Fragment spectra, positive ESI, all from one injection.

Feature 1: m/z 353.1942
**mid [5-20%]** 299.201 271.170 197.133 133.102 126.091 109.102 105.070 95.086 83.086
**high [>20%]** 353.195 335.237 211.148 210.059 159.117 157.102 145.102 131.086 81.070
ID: Tentative composition C19H29O6+. This scan alone may not settle the call. tR 233 s.
Peak formulas, by exact mass: 81.070 C6H9+; 83.086 C6H11+; 95.086 C7H11+; 105.070 C8H9+; 109.102 C8H13+; 131.086 C10H11+; 133.102 C10H13+; 145.102 C11H13+; 157.102 C12H13+; 159.117 C12H15+; 211.148 C16H19+; 271.170 C18H23O2+ (loss of CH6O4); 353.195 C19H29O6+ (precursor)

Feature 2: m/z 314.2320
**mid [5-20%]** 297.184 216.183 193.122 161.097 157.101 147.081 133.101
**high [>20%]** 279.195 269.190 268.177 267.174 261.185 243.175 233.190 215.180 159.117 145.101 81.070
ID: Ion C17H32NO4+, likely [M+NH4]+ of C17H28O4; structure open. tR 227 s.
Peak formulas, by exact mass: 81.070 C6H9+; 133.101 C10H13+; 145.101 C11H13+; 147.081 C10H11O+; 157.101 C12H13+; 159.117 C12H15+; 161.097 C11H13O+; 215.180 C16H23+ (loss of CH9NO4); 233.190 C16H25O+ (loss of CH7NO3); 243.175 C17H23O+ (loss of H9NO3); 261.185 C17H25O2+ (loss of 2 H2O + NH3); 279.195 C17H27O3+ (loss of H2O + NH3)

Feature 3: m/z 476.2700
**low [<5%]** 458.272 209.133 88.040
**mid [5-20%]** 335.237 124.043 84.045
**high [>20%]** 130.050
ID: By mass alone: 130.050 C5H8NO3+, 84.045 C4H6NO+. tR 221 s.

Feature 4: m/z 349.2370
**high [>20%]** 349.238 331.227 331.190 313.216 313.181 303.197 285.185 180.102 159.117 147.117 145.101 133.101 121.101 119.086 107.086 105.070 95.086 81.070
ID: The ion is C21H33O4+. Class: Steroids and steroid derivatives. tR 228 s.
Peak formulas, by exact mass: 81.070 C6H9+; 95.086 C7H11+; 105.070 C8H9+; 107.086 C8H11+; 119.086 C9H11+; 121.101 C9H13+; 133.101 C10H13+; 145.101 C11H13+; 147.117 C11H15+; 159.117 C12H15+; 285.185 C19H25O2+ (loss of C2H8O2); 303.197 C19H27O3+ (loss of C2H6O); 313.216 C21H29O2+ (loss of 2 H2O); 331.227 C21H31O3+ (loss of H2O); 349.238 C21H33O4+ (precursor)

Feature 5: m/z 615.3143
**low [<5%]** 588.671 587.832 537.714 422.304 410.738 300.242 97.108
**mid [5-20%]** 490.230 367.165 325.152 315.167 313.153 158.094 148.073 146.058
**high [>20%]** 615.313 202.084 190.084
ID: Tentatively Urobilinogen, CCC1=C(C)C(Cc2[nH]c(Cc3[nH]c(CC4NC(=O)C(C)=C4CC)c(C)c3CCC(=O)O)c(CCC(=O)O)c2C)NC1=O (C33H44N4O6, [M+Na]+). Class: Tetrapyrroles and derivatives. tR 228 s.
Candidates for C33H44N4O6 [M+Na]+, with the chance of each: Urobilinogen, CCC1=C(C)C(Cc2[nH]c(Cc3[nH]c(CC4NC(=O)C(C)=C4CC)c(C)c3CCC(=O)O)c(CCC(=O)O)c2C)NC1=O, p=67%; CCC1=C(C)C(Cc2[nH]c(Cc3[nH]c(CC4NC(=O)C(CC)=C4C)c(C)c3CCC(=O)O)c(CCC(=O)O)c2C)NC1=O, p=8%; not listed, p=25%
Peak formulas, by exact mass: 146.058 C7H9NNaO+; 148.073 C7H11NNaO+; 158.094 C9H13NNa+; 190.084 C9H13NNaO2+; 202.084 C10H13NNaO2+; 313.153 C16H22N2NaO3+; 367.165 C21H23N2O4+; 490.230 C26H33N3NaO5+; 615.313 C33H44N4NaO6+ (precursor)

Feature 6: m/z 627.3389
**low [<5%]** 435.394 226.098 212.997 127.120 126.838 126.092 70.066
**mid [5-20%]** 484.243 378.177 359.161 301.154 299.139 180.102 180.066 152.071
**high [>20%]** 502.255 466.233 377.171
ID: Tentative composition C33H47N4O8+. tR 223 s.
Peak formulas, by exact mass: 70.066 C4H8N+; 126.092 C7H12NO+; 152.071 C8H10NO2+; 180.066 C9H10NO3+; 180.102 C10H14NO2+; 226.098 C13H12N3O+; 299.139 C17H19N2O3+; 301.154 C17H21N2O3+; 359.161 C19H23N2O5+; 377.171 C19H25N2O6+; 466.233 C26H32N3O5+; 484.243 C26H34N3O6+; 502.255 C26H36N3O7+

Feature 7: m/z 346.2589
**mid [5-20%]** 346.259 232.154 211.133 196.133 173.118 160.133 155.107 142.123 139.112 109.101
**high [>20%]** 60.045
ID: Tentative composition C18H36NO5+. This scan alone may not settle the call. tR 224 s.
Peak formulas, by exact mass: 60.045 C2H6NO+; 109.101 C8H13+; 139.112 C9H15O+; 142.123 C8H16NO+; 155.107 C9H15O2+; 160.133 C8H18NO2+; 173.118 C9H17O3+; 232.154 C11H22NO4+; 346.259 C18H36NO5+ (precursor)

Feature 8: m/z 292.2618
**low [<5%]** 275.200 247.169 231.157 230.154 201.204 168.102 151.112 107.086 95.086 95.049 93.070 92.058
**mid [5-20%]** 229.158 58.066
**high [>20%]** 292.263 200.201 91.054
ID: Ion C19H34NO+, likely [M]+ of C19H34NO; structure open. tR 231 s.
Candidates for C19H34NO [M]+, with the chance of each: C[N+](C)(CCCCCCCCCCO)Cc1ccccc1 (in silico), p=17%; not listed, p=83%
Peak formulas, by exact mass: 58.066 C3H8N+; 91.054 C7H7+; 93.070 C7H9+; 95.049 C6H7O+; 95.086 C7H11+; 107.086 C8H11+; 151.112 C10H15O+; 200.201 C12H26NO+ (loss of C7H8); 292.263 C19H34NO+ (precursor)

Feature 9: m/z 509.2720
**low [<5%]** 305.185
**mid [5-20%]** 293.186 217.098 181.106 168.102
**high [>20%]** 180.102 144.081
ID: By mass alone: 144.081 C10H10N+. tR 231 s.

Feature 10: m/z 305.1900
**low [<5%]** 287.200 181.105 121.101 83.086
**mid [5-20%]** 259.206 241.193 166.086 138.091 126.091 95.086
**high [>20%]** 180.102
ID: By mass alone: 126.091 C7H12NO+, 95.086 C7H11+. tR 222 s.

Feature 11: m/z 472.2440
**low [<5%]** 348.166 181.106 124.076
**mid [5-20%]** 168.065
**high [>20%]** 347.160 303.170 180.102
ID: The ion is C25H34N3O6+. This scan alone may not settle the call. tR 226 s.
Peak formulas, by exact mass: 168.065 C8H10NO3+; 180.102 C10H14NO2+; 303.170 C17H23N2O3+; 347.160 C18H23N2O5+

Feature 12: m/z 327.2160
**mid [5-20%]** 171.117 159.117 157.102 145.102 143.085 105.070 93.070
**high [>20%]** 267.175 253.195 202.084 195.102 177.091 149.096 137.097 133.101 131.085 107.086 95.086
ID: Tentative composition C18H31O5+. This scan alone may not settle the call. tR 230 s.
Peak formulas, by exact mass: 93.070 C7H9+; 95.086 C7H11+; 105.070 C8H9+; 107.086 C8H11+; 131.085 C10H11+; 133.101 C10H13+; 137.097 C9H13O+; 143.085 C11H11+; 145.102 C11H13+; 149.096 C10H13O+; 157.102 C12H13+; 159.117 C12H15+; 171.117 C13H15+; 177.091 C11H13O2+; 195.102 C11H15O3+

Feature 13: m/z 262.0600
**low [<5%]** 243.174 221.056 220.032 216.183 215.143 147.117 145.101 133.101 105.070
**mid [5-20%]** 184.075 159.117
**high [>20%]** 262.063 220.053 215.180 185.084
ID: Ion C14H13ClNO2+, likely [M+H]+ of C14H12ClNO2; structure open. tR 230 s.
Peak formulas, by exact mass: 145.101 C11H13+; 184.075 C12H10NO+ (loss of C2H3ClO); 185.084 C12H11NO+•; 220.053 C12H11ClNO+ (loss of C2H2O); 262.063 C14H13ClNO2+ (precursor)

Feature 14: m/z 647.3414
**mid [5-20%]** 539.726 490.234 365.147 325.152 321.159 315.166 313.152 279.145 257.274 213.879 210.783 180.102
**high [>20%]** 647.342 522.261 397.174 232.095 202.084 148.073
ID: Ion C34H48N4NaO7+, likely [M+Na]+ of C34H48N4O7; structure open. tR 229 s.
Peak formulas, by exact mass: 148.073 C7H11NNaO+; 180.102 C10H14NO2+; 202.084 C10H13NNaO2+; 232.095 C11H15NNaO3+; 315.166 C13H23N4O5+; 647.342 C34H48N4NaO7+ (precursor)

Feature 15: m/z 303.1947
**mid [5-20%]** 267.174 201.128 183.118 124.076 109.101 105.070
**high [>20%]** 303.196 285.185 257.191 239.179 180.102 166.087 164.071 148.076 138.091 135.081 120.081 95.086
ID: Neutral losses: H2O to 285.185, 2 H2O to 267.174, CH2O2 to 257.191, CH2O2 + H2O to 239.179. By mass alone: 138.091 C8H12NO+, 135.081 C9H11O+, 124.076 C7H10NO+, 109.101 C8H13+, 105.070 C8H9+, 95.086 C7H11+. tR 226 s.

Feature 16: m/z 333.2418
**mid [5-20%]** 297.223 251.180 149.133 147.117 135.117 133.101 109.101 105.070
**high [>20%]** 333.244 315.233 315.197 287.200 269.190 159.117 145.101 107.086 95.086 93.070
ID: Ion C21H33O3+, likely [M+H]+ of C21H32O3; structure open. tR 238 s.
Candidates for C21H32O3 [M+H]+, with the chance of each: Alfaxalone, CC(=O)C1CCC2C3CCC4CC(O)CCC4(C)C3C(=O)CC12C, p=14%; 5beta-dihydrodeoxycorticosterone, CC12CCC(=O)CC1CCC1C2CCC2(C)C(C(=O)CO)CCC12, p=10%; CC(O)C1CCC2C3C(=O)C=C4CC(O)CCC4(C)C3CCC12C, p=7%; oxymetholone, CC12CC(=CO)C(=O)CC1CCC1C2CCC2(C)C1CCC2(C)O, p=5%; not listed, p=64%
Peak formulas, by exact mass: 93.070 C7H9+; 95.086 C7H11+; 105.070 C8H9+; 107.086 C8H11+; 109.101 C8H13+; 133.101 C10H13+; 135.117 C10H15+; 145.101 C11H13+; 147.117 C11H15+; 149.133 C11H17+; 159.117 C12H15+; 251.180 C19H23+ (loss of C2H10O3); 269.190 C19H25O+ (loss of C2H8O2); 287.200 C19H27O2+ (loss of C2H6O); 297.223 C21H29O+ (loss of 2 H2O); 315.233 C21H31O2+ (loss of H2O); 333.244 C21H33O3+ (precursor)

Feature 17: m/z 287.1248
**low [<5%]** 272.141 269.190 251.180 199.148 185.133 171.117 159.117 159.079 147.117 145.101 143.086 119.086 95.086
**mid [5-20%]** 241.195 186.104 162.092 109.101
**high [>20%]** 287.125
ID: Ion C15H20NaO4+, likely [M+Na]+ of C15H20O4; structure open. tR 238 s.
Peak formulas, by exact mass: 95.086 C7H11+; 109.101 C8H13+; 119.086 C9H11+; 143.086 C11H11+; 145.101 C11H13+; 147.117 C11H15+; 159.117 C12H15+; 171.117 C13H15+; 185.133 C14H17+; 186.104 C13H14O+•; 287.125 C15H20NaO4+ (precursor)

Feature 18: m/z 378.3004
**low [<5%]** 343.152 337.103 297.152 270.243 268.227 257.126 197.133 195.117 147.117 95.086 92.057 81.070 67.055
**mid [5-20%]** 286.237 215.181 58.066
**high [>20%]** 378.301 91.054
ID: Ion C23H40NO3+, likely [M]+ of C23H40NO3; structure open. tR 233 s.
Candidates for C23H40NO3 [M]+, with the chance of each: C[N+](C)(CCCCCCCCCCCCC(O)C(=O)O)Cc1ccccc1 (in silico), p=17%; not listed, p=83%
Peak formulas, by exact mass: 58.066 C3H8N+; 67.055 C5H7+; 81.070 C6H9+; 91.054 C7H7+; 95.086 C7H11+; 147.117 C11H15+; 195.117 C15H15+; 197.133 C15H17+; 215.181 C16H23+; 268.227 C16H30NO2+; 270.243 C16H32NO2+; 286.237 C16H32NO3+ (loss of C7H8); 378.301 C23H40NO3+ (precursor)

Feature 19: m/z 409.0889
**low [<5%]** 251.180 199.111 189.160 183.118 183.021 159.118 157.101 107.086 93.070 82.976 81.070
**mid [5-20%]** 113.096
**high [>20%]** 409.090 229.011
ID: Ion C20H18NaO8+, likely [M+Na]+ of C20H18O8; structure open. tR 234 s.
Candidates for C20H18O8 [M+Na]+, with the chance of each: Cleomiscosin A, COc1cc(C2Oc3c(OC)cc4ccc(=O)oc4c3OC2CO)ccc1O, p=20%; Cleomiscosin B, COc1cc(C2Oc3c(c(OC)cc4ccc(=O)oc34)OC2CO)ccc1O, p=7%; COc1cc(C2Oc3c(c(CO)cc4ccc(=O)oc34)OC2CO)ccc1O, p=3%; COc1cc(C2Oc3c(CO)cc4ccc(=O)oc4c3OC2CO)ccc1O, p=3%; not listed, p=67%
Peak formulas, by exact mass: 81.070 C6H9+; 93.070 C7H9+; 107.086 C8H11+; 157.101 C12H13+; 159.118 C12H15+; 183.118 C14H15+; 199.111 C14H15O+; 229.011 C10H6NaO5+; 409.090 C20H18NaO8+ (precursor)

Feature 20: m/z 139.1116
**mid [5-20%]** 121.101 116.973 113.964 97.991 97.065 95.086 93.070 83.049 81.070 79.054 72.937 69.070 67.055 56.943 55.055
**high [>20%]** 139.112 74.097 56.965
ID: The ion is C9H15O+. Some main peaks are unassigned, so the spectrum may be mixed. tR 223 s.

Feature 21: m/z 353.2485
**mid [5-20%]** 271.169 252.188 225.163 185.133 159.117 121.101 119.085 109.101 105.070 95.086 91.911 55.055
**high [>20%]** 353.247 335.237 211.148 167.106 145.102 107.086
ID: Tentative composition C24H33O2+. tR 224 s.
Peak formulas, by exact mass: 55.055 C4H7+; 95.086 C7H11+; 105.070 C8H9+; 107.086 C8H11+; 109.101 C8H13+; 119.085 C9H11+; 121.101 C9H13+; 145.102 C11H13+; 159.117 C12H15+; 167.106 C10H15O2+; 185.133 C14H17+; 211.148 C16H19+; 252.188 C19H24+•; 271.169 C18H23O2+ (loss of C6H10); 335.237 C24H31O+ (loss of H2O); 353.247 C24H33O2+ (precursor)

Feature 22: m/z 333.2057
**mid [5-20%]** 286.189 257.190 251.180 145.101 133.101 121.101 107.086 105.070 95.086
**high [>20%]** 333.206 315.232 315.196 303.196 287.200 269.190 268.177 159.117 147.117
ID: Ion C20H29O4+, likely [M+H]+ of C20H28O4; structure open. tR 239 s.
Peak formulas, by exact mass: 95.086 C7H11+; 105.070 C8H9+; 107.086 C8H11+; 121.101 C9H13+; 133.101 C10H13+; 145.101 C11H13+; 147.117 C11H15+; 159.117 C12H15+; 251.180 C19H23+ (loss of CH6O4); 257.190 C18H25O+ (loss of C2H4O3); 269.190 C19H25O+ (loss of CH2O2 + H2O); 287.200 C19H27O2+ (loss of CH2O2); 303.196 C19H27O3+ (loss of CH2O); 315.196 C20H27O3+ (loss of H2O); 333.206 C20H29O4+ (precursor)

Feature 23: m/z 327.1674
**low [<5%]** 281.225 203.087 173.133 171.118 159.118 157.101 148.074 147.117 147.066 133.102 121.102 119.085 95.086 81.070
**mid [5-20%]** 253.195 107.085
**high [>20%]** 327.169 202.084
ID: By mass alone: 107.085 C8H11+, 95.086 C7H11+. tR 235 s.

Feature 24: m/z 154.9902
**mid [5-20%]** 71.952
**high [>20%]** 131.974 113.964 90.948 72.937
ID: Reads as inorganic or metal-containing ion. tR 224 s.

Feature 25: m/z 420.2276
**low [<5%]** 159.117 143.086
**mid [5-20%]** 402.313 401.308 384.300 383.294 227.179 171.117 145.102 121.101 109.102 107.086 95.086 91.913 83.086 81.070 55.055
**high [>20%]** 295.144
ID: Tentative composition C25H30N3O3+. This scan alone may not settle the call. tR 229 s.
Peak formulas, by exact mass: 55.055 C4H7+; 81.070 C6H9+; 83.086 C6H11+; 95.086 C7H11+; 107.086 C8H11+; 109.102 C8H13+; 121.101 C9H13+; 143.086 C11H11+; 145.102 C11H13+; 159.117 C12H15+; 171.117 C13H15+; 227.179 C17H23+; 295.144 C18H19N2O2+

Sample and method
Species: Rattus norvegicus
Mass spectrometer: Q Exactive
Preparation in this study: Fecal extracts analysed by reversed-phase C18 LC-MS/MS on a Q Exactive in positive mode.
Run details: treatment: control diet; setting: chronic disruption of rhythms; material: feces
Project: ONR Primary - Rat - fecal
MassIVE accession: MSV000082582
